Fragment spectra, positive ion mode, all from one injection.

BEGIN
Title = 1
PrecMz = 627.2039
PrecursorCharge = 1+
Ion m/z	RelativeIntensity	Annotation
627.2062	100	C30H36NaO13+ (precursor)
624.9178	6
598.1989	6
597.1982	19
509.8515	5
399.1414	5	C20H24NaO7+
303.3432	5
259.0959	7	C15H15O4+
235.0940	7	C11H16NaO4+
209.0818	6	C11H13O4+
181.0496	6	C9H9O4+
176.0392	6
175.0363	79	C8H8NaO3+
173.9258	4
165.0540	8	C9H9O3+
161.0599	48	C10H9O2+
140.0679	9
137.0597	29
127.0391	30	C6H7O3+
113.0597	10	C6H9O2+
85.0284	5	C4H5O2+
69.0337	7	C4H5O+
END
Tentative composition C30H36NaO13+. Estimated probability 0.51. Retention 2.1 min.

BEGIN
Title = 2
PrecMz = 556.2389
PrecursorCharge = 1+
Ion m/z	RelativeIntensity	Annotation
447.3477	5
342.1425	11
341.1383	37
324.1307	8
323.1275	32
312.1308	7
311.1273	20
291.1012	20	C19H15O3+
279.1013	8	C18H15O3+
273.1124	7	C16H17O4+
271.0961	6	C16H15O4+
263.1062	6	C18H15O2+
235.0968	7	C13H15O4+
218.0892	5
217.0863	24	C13H13O3+
205.0859	10	C12H13O3+
189.0911	20	C12H13O2+
188.0794	8
187.0753	44	C12H11O2+
179.0699	9	C10H11O3+
175.0752	36	C11H11O2+
165.0552	5	C9H9O3+
163.0754	32	C10H11O2+
163.0391	12	C9H7O3+
161.0596	35	C10H9O2+
151.0755	9	C9H11O2+
151.0392	10	C8H7O3+
147.0440	3
138.0629	11
137.0597	100
133.0650	6	C9H9O+
132.0529	7
131.0491	50	C9H7O+
119.0492	7	C8H7O+
97.0286	4	C5H5O2+
85.0286	10	C4H5O2+
END
Tentatively COc1cc(C(OC2OC(CO)C(O)C(O)C2O)C(CO)Oc2ccc(C=CCO)cc2OC)ccc1O or a related isomer (C26H34O12, [M+NH4]+). Class: Lignan glycosides. Estimated probability 0.51. Retention 2.1 min.

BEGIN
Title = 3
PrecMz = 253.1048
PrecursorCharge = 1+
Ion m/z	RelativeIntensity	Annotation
253.1047	100	C11H18NaO5+ (precursor)
235.0948	27	C11H16NaO4+ (H2O lost)
235.0603	9
229.0385	4
217.1225	4
217.0862	5
210.0548	4
207.1015	5
205.0859	6
189.0912	4
187.0753	6
179.0700	10	C10H11O3+ (CH7NaO2 lost)
179.0340	4
175.0753	5	C11H11O2+ (H7NaO3 lost)
161.0600	10	C10H9O2+ (CH9NaO3 lost)
159.0807	4	C11H11O+ (H7NaO4 lost)
151.0754	6	C9H11O2+
147.0813	3	C10H11O+
147.0442	7	C9H7O2+
137.0596	8
123.0804	4	C8H11O+
121.1011	4	C9H13+
121.0647	4	C8H9O+
119.0855	4	C9H11+
119.0492	4	C8H7O+
107.0492	6	C7H7O+
105.0698	5	C8H9+
104.1071	6
96.0442	4
95.0857	4	C7H11+
93.0700	4	C7H9+
91.0543	5	C7H7+
85.0283	4	C4H5O2+
81.0700	5	C6H9+
79.0544	4	C6H7+
69.0702	4	C5H9+
END
Tentative composition C11H18NaO5+. Estimated probability 0.52. Retention 2.1 min.

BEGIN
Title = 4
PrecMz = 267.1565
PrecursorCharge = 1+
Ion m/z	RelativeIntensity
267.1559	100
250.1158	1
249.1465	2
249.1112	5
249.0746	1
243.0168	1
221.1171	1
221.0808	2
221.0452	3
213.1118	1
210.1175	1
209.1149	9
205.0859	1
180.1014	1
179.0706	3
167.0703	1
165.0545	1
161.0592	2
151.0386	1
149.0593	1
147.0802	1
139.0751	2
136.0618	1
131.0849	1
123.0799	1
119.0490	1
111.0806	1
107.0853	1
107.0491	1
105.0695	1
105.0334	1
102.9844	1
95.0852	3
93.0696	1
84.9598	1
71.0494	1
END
Tentative composition C13H24NaO4+. Retention 2.1 min.

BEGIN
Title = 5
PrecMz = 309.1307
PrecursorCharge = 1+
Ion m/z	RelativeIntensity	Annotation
309.1308	100	C14H22NaO6+ (precursor)
287.0806	1
278.1084	7
277.1045	48	C13H18NaO5+ (CH4O lost)
269.0704	3
267.0317	2
251.0596	2
243.0906	1
225.0805	4
205.0788	1
204.0757	18	C10H13NaO3+•
189.0547	1
181.0494	2	C9H9O4+
178.0860	1
173.0809	9	C8H13O4+
167.0704	1
155.0702	7	C8H11O3+
153.0914	1
151.0392	2	C8H7O3+
147.0442	6	C9H7O2+
138.0629	1
137.0597	13
129.0546	1
125.0964	1
123.1168	1
121.0284	1
111.0443	1
109.0649	1
97.0284	1
95.0857	1
95.0493	1
91.0545	1
87.0442	2	C4H7O2+
85.0285	7	C4H5O2+
81.0700	2	C6H9+
71.0495	3	C4H7O+
END
Tentative composition C14H22NaO6+. Estimated probability 0.59. Retention 2.1 min.

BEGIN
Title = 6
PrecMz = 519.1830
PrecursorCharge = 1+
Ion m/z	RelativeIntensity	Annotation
519.1837	100	C26H31O11+ (precursor)
489.1736	2	C25H29O10+ (CH2O lost)
445.1484	2	C23H25O9+ (C3H6O2 lost)
444.1389	10	C23H24O9+•
443.1289	2
429.1141	1
361.3416	1
277.2183	1
233.0778	1
224.1886	1
217.0863	1	C13H13O3+
209.0814	3	C11H13O4+
205.0475	2
191.0706	1	C11H11O3+
177.0547	2	C10H9O3+
167.0709	1	C9H11O3+
165.0547	2	C9H9O3+
163.0752	5	C10H11O2+
161.0601	6	C10H9O2+
151.0385	2	C8H7O3+
145.9397	1
140.0681	5
137.0598	8
133.0647	2	C9H9O+
131.0490	17	C9H7O+
107.0494	1	C7H7O+
85.0286	1	C4H5O2+
74.0490	1
69.0507	1
END
Tentative composition C26H31O11+. A better scan would help confirm this. Estimated probability 0.70. Retention 2.1 min.

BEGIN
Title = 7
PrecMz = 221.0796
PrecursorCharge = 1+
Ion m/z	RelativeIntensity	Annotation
221.0797	100	C12H13O4+ (precursor)
203.0705	13	C12H11O3+ (H2O lost)
193.0856	15	C11H13O3+ (CO lost)
185.1172	16
181.0833	7
178.1223	14
178.0861	34
175.0756	22	C11H11O2+ (CH2O2 lost)
175.0274	19
167.1068	8
165.0549	16	C9H9O3+ (C3H4O lost)
163.0394	10	C9H7O3+ (C3H6O lost)
161.0961	18
161.0599	31	C10H9O2+ (C2H4O2 lost)
151.0389	9	C8H7O3+ (C4H6O lost)
147.0805	14	C10H11O+ (C2H2O3 lost)
146.0601	8
137.0599	7
133.0647	18	C9H9O+ (C3H4O3 lost)
123.0806	13	C8H11O+ (C4H2O3 lost)
121.1016	10	C9H13+ (C3O4 lost)
119.0853	9	C9H11+
119.0492	18	C8H7O+
116.9858	8
107.0489	8	C7H7O+
105.0699	22	C8H9+
98.9752	10
95.0855	32
95.0491	8	C6H7O+
91.0542	10	C7H7+
81.0700	15	C6H9+
79.0544	18	C6H7+
67.0545	9	C5H7+
58.0656	14
56.9653	9
55.0548	10	C4H7+
END
Ion formula C12H13O4+; adduct and structure open. A better scan would help confirm this. Estimated probability 0.97. Retention 2.1 min.

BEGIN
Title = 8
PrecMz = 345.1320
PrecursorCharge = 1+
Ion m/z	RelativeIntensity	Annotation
327.1214	4	C19H19O5+ (H2O lost)
299.0895	4
283.1513	4
273.1116	7	C16H17O4+ (C3H4O2 lost)
255.1019	3
225.0893	3
191.0704	3
179.0705	14	C10H11O3+
177.0909	4	C11H13O2+
169.0859	3
167.0696	8	C9H11O3+
165.0544	3
163.0753	4	C10H11O2+
161.0594	3
153.0911	13	C9H13O2+
151.0752	3
151.0391	4
149.0599	13	C9H9O2+
147.0436	7	C9H7O2+
145.0648	4
138.0631	9
137.0597	100
133.0645	3
123.0441	4
121.0646	8	C8H9O+
111.0805	3
109.1008	4
109.0647	9	C7H9O+
107.0491	4	C7H7O+
105.0700	3
97.0649	3
95.0494	4
93.0699	4	C7H9+
81.0701	4
74.0966	7
73.0287	9	C3H5O2+
END
C19H21O6+; most likely C19H20O6 as [M+H]+. No structure assigned. Estimated probability 0.84. Retention 2.1 min.

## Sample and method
Organism or sample type: Mus musculus
Instrument: Q Exactive
Preparation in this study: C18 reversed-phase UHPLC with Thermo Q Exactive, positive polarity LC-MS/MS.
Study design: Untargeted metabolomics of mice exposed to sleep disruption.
Sample metadata: treatment: sleep disruption (group not specified); strain: C57BL/6N; method: C18 reversed-phase UHPLC, positive mode, Q Exactive
Dataset: ONR MouseStudy
MassIVE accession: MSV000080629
